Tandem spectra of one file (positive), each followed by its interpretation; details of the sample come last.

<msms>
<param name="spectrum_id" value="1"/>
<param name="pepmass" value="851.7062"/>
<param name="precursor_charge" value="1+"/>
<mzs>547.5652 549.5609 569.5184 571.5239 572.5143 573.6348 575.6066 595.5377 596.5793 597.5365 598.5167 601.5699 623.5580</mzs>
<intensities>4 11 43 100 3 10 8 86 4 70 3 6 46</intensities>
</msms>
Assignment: Ion formula probably C53H96NaO6+. A better scan would help confirm this. RT 27.2 min.

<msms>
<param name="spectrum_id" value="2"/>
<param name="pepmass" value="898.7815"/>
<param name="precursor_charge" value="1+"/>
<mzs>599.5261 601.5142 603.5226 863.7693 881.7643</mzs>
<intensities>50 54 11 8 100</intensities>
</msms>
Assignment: Ion formula probably C57H104NO6+. RT 27.3 min.

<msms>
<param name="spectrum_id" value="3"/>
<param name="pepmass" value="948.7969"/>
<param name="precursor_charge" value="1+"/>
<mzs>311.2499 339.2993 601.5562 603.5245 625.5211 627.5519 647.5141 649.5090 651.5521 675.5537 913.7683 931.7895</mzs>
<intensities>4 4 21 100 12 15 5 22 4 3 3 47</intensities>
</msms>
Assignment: Ion formula probably C61H106NO6+. A better scan would help confirm this. RT 27.3 min.

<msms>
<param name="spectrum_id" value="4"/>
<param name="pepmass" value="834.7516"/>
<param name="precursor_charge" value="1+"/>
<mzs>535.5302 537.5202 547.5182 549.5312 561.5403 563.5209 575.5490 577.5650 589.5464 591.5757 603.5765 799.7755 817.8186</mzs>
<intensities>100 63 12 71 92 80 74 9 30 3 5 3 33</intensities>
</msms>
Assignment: Ion formula probably C52H100NO6+. A better scan would help confirm this. RT 27.4 min.

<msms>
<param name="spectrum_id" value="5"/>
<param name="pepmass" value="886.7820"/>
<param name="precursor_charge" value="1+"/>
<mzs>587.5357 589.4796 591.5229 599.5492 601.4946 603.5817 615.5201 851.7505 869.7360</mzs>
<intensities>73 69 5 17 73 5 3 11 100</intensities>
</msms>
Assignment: Ion formula C56H104NO6+; adduct and structure open. Some main peaks are unassigned, so the spectrum may be mixed. RT 27.4 min.

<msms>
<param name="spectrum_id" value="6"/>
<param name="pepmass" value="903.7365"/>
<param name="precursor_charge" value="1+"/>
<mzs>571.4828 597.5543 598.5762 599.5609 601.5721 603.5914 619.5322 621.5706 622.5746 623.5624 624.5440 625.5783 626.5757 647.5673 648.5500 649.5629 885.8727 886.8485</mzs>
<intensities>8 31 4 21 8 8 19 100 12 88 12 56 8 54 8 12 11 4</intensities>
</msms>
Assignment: Ion formula probably C57H100NaO6+. A better scan would help confirm this. RT 27.4 min.

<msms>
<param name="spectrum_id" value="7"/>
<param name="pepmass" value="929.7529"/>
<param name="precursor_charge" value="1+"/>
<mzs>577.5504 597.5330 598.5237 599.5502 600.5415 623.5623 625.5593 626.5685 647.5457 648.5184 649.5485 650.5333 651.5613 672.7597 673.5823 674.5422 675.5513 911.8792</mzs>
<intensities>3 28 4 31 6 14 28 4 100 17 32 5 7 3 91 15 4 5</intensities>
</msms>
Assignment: Ion formula C59H102NaO6+; adduct and structure open. A better scan would help confirm this. RT 27.5 min.

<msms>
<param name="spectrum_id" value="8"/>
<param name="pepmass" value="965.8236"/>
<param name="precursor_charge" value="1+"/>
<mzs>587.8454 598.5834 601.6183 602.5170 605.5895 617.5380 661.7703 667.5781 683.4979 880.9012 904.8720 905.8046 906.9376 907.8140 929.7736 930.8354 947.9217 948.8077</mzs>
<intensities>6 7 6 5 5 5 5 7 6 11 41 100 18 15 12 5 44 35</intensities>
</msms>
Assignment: Ion formula probably C61H109N2O6+. This ion alone may not settle the call. RT 27.5 min.

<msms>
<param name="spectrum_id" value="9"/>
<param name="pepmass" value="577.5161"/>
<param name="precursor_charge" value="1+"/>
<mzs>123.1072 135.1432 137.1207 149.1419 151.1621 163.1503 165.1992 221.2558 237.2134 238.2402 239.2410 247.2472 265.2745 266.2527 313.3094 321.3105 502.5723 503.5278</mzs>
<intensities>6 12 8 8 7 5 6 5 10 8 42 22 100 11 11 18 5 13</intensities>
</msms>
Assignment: Ion formula C37H69O4+; adduct and structure open. A better scan would help confirm this. RT 27.5 min.

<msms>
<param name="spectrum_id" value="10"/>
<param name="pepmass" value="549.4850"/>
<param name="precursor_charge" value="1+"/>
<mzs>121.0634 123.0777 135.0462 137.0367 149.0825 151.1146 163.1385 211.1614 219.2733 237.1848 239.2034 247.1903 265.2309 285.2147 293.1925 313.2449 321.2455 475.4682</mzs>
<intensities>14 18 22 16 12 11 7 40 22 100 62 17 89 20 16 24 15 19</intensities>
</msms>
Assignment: Ion formula C35H65O4+; adduct and structure open. A better scan would help confirm this. RT 27.6 min.

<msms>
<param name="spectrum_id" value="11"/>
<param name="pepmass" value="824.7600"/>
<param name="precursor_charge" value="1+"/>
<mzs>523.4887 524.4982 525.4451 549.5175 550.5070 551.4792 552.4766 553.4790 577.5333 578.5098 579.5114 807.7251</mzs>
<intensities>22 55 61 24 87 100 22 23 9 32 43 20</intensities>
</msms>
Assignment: Ion formula probably C51H100NO6+. The selected precursor is its M+2 isotope peak. RT 27.6 min.

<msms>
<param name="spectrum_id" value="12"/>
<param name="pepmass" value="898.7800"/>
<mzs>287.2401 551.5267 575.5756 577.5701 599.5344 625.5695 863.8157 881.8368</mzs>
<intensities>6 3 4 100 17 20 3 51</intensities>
<ion>"" "" "C39H75O2+" "C42H73+" "" "" "" ""</ion>
</msms>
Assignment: Ion formula probably C57H104NO6+. A better scan would help confirm this. RT 27.6 min.

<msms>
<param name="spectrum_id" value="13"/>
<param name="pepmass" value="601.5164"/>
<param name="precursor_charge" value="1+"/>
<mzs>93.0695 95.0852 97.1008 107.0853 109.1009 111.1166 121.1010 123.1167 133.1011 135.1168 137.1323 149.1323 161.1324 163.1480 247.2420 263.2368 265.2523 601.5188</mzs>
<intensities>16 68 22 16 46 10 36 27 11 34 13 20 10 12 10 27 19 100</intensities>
<ion>"C7H9+" "C7H11+" "C7H13+" "C8H11+" "C8H13+" "C8H15+" "C9H13+" "C9H15+" "C10H13+" "C10H15+" "C10H17+" "C11H17+" "C12H17+" "C12H19+" "C18H31+" "C18H31O+" "C18H33O+" "C39H69O4+ precursor"</ion>
</msms>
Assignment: Ion formula probably C39H69O4+. RT 27.6 min.

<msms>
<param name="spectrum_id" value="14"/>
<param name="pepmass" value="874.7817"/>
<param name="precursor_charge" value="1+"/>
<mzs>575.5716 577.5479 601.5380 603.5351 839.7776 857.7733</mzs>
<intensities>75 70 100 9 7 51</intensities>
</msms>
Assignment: Ion formula probably C55H104NO6+. A better scan would help confirm this. RT 27.6 min.

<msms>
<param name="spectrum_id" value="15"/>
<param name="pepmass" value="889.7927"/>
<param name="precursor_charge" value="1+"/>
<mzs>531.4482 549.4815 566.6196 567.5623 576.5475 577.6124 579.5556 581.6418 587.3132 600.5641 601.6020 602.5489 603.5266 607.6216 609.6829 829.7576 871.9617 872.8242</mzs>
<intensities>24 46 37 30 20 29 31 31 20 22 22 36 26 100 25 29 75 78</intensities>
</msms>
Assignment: Ion formula probably C55H105N2O6+. This ion alone may not settle the call. RT 27.7 min.

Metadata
Instrument: LTQ Velos ETD
Run details: method: LC-MS/MS lipidomics, positive mode; run type: pooled QC
Study: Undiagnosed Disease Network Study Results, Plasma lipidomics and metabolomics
